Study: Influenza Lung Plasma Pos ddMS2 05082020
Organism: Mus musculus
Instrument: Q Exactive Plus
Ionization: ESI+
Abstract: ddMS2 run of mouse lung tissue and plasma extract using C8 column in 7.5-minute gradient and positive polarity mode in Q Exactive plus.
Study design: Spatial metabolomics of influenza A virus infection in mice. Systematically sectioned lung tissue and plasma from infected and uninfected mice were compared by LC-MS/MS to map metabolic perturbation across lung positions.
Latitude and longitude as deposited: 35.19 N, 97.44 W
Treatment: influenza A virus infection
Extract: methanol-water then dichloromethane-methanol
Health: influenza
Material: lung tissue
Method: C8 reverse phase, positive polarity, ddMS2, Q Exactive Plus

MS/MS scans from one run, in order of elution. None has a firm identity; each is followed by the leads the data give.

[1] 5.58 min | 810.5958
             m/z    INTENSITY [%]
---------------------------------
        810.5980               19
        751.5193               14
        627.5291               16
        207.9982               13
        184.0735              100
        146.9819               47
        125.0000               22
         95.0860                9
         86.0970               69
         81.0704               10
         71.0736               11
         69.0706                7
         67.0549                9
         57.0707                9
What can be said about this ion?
Likely formula C46H84NO8P ([M+H]+, ion C46H85NO8P+). This scan alone may not settle the call. (p = 0.81).
Peak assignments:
- 810.5980: C46H85NO8P+ precursor
- 184.0735: C5H15NO4P+
- 125.0000: C2H6O4P+
- 95.0860: C7H11+
- 86.0970: C5H12N+
- 81.0704: C6H9+
- 69.0706: C5H9+
- 67.0549: C5H7+
- 57.0707: C4H9+

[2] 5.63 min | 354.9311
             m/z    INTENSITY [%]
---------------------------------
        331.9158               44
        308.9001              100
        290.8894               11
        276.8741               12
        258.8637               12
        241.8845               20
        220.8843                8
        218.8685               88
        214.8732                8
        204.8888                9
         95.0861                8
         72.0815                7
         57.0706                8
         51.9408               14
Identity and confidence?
Reads as inorganic or metal-containing ion. (p = 0.80)

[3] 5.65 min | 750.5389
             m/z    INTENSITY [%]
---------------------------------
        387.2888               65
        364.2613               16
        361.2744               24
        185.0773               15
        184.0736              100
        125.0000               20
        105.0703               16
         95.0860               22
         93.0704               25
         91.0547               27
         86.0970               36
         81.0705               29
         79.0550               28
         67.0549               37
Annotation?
Ion formula probably C41H78NNaO7P+. Another ion of the same compound would help confirm this. (p = 0.59).
Peak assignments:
- 387.2888: C23H40NaO3+
- 361.2744: C23H37O3+
- 105.0703: C8H9+
- 95.0860: C7H11+
- 93.0704: C7H9+
- 91.0547: C7H7+
- 86.0970: C5H12N+
- 81.0705: C6H9+
- 79.0550: C6H7+
- 67.0549: C5H7+

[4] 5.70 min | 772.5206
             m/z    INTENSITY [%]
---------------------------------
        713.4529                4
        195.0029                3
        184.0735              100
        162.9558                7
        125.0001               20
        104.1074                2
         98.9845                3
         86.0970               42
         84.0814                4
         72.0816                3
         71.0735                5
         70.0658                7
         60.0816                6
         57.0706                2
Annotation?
By mass alone: 86.0970 C5H12N+, 70.0658 C4H8N+, 60.0816 C3H10N+.

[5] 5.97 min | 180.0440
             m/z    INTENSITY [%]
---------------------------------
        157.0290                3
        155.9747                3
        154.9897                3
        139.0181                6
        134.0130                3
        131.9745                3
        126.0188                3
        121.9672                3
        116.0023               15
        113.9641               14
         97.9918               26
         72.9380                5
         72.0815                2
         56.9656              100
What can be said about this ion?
Probably not a sample metabolite as such: calcium adduct ion, CaC6H10N3O+. (p = 0.77)

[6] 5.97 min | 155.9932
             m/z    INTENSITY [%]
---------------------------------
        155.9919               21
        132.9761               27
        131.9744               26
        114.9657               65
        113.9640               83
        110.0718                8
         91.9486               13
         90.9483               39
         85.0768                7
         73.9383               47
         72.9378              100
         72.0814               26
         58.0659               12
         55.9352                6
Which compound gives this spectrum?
Reads as inorganic or metal-containing ion. (p = 0.80)

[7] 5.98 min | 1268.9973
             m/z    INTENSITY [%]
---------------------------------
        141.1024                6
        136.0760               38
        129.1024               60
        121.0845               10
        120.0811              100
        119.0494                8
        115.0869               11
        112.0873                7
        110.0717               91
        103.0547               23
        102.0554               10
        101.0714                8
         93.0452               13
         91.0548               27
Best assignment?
By mass alone: 136.0760 C8H10NO+, 120.0811 C8H10N+, 115.0869 C5H11N2O+, 112.0873 C5H10N3+, 110.0717 C5H8N3+, 103.0547 C8H7+, 102.0554 C4H8NO2+, 101.0714 C4H9N2O+, 93.0452 C5H5N2+, 91.0548 C7H7+.

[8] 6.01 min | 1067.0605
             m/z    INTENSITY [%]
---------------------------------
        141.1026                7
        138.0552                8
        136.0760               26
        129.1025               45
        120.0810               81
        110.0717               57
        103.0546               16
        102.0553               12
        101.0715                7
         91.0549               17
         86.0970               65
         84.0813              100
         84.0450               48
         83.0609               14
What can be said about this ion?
By mass alone: 141.1026 C7H13N2O+, 136.0760 C8H10NO+, 120.0810 C8H10N+, 110.0717 C5H8N3+, 103.0546 C8H7+, 102.0553 C4H8NO2+, 101.0715 C4H9N2O+, 91.0549 C7H7+, 86.0970 C5H12N+, 84.0813 C5H10N+, 84.0450 C4H6NO+, 83.0609 C4H7N2+.

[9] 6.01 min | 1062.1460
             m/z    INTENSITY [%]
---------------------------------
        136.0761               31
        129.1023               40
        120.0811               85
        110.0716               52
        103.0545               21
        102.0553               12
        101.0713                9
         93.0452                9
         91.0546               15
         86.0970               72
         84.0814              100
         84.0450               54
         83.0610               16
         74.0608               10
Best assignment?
By mass alone: 136.0761 C8H10NO+, 120.0811 C8H10N+, 110.0716 C5H8N3+, 103.0545 C8H7+, 102.0553 C4H8NO2+, 101.0713 C4H9N2O+, 93.0452 C5H5N2+, 91.0546 C7H7+, 86.0970 C5H12N+, 84.0814 C5H10N+, 84.0450 C4H6NO+, 83.0610 C4H7N2+, 74.0608 C3H8NO+.

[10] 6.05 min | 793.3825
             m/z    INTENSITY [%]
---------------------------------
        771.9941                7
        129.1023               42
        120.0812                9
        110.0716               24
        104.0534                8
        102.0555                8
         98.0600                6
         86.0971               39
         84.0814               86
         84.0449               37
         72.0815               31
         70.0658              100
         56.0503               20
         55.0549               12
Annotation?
By mass alone: 120.0812 C8H10N+, 110.0716 C5H8N3+, 102.0555 C4H8NO2+, 86.0971 C5H12N+, 84.0814 C5H10N+, 84.0449 C4H6NO+, 72.0815 C4H10N+, 70.0658 C4H8N+, 56.0503 C3H6N+, 55.0549 C4H7+.

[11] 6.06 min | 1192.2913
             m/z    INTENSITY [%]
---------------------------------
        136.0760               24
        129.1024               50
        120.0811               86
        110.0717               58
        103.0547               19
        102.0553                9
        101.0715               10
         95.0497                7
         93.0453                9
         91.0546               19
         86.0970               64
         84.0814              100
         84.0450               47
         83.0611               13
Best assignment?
By mass alone: 136.0760 C8H10NO+, 120.0811 C8H10N+, 110.0717 C5H8N3+, 103.0547 C8H7+, 102.0553 C4H8NO2+, 101.0715 C4H9N2O+, 95.0497 C6H7O+, 93.0453 C5H5N2+, 91.0546 C7H7+, 86.0970 C5H12N+, 84.0814 C5H10N+, 84.0450 C4H6NO+, 83.0611 C4H7N2+.

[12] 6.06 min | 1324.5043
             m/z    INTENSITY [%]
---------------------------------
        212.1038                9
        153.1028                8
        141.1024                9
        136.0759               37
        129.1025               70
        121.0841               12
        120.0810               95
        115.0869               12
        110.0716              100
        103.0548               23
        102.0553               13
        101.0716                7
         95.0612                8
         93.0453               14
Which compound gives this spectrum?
By mass alone: 153.1028 C8H13N2O+, 129.1025 C6H13N2O+, 120.0810 C8H10N+, 115.0869 C5H11N2O+, 110.0716 C5H8N3+, 103.0548 C8H7+, 102.0553 C4H8NO2+, 101.0716 C4H9N2O+, 95.0612 C5H7N2+, 93.0453 C5H5N2+.

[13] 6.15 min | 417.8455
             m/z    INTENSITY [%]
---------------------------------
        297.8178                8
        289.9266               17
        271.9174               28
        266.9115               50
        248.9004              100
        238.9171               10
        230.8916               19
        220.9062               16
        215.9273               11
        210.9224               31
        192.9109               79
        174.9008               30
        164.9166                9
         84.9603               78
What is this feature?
Reads as inorganic or metal-containing ion. (p = 0.80)

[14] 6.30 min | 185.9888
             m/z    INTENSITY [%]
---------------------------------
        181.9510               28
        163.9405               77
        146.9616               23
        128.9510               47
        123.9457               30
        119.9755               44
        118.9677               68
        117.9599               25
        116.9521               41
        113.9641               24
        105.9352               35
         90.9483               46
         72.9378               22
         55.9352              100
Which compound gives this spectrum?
Reads as inorganic or metal-containing ion. (p = 0.80)

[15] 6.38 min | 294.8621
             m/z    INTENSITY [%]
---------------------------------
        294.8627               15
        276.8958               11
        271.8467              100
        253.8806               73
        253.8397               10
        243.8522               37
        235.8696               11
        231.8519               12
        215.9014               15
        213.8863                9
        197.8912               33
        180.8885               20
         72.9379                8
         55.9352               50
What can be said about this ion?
Reads as inorganic or metal-containing ion. (p = 0.80)

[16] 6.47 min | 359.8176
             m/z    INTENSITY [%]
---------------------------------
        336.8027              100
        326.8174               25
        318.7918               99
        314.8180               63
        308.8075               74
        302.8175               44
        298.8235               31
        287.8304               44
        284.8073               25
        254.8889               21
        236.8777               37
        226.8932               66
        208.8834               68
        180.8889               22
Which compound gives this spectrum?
Reads as inorganic or metal-containing ion. (p = 0.80)

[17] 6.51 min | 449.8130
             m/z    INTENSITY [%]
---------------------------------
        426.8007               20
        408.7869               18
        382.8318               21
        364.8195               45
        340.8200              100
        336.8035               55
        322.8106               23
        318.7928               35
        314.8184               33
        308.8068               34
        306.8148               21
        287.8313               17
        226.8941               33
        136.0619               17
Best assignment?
Reads as inorganic or metal-containing ion. (p = 0.80)

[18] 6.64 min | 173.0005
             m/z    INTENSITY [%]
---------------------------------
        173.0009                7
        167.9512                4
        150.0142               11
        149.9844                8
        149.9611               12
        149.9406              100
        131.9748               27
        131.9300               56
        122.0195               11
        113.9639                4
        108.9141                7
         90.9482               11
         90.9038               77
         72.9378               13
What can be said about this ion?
Reads as inorganic or metal-containing ion. (p = 0.80)

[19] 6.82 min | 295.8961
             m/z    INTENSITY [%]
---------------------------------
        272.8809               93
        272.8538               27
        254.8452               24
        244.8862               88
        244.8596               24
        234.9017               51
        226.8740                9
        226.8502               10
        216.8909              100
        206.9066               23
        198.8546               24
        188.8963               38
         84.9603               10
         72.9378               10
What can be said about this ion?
Reads as inorganic or metal-containing ion. (p = 0.80)

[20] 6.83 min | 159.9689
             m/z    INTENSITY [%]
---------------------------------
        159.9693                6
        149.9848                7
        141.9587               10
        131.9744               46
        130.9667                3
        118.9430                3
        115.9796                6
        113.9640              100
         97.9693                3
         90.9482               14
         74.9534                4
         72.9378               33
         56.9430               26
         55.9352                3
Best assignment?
Reads as inorganic or metal-containing ion. (p = 0.80)

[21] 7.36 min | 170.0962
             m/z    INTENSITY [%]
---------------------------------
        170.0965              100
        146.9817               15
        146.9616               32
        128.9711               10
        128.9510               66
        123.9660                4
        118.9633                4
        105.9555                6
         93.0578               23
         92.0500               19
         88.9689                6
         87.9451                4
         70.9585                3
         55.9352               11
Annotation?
The ion is C12H12N+.

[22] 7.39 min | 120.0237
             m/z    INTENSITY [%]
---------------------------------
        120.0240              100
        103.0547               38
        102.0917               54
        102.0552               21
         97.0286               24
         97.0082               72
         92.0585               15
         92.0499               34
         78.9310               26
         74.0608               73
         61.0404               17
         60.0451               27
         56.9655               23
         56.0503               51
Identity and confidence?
By mass alone: 60.0451 C2H6NO+, 56.0503 C3H6N+.

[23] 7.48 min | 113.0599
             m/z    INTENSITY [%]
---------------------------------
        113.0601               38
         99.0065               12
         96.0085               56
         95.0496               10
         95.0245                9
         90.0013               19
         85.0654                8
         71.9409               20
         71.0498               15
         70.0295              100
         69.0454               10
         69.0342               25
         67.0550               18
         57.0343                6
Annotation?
Likely formula C6H8O2 ([M+H]+, ion C6H9O2+).
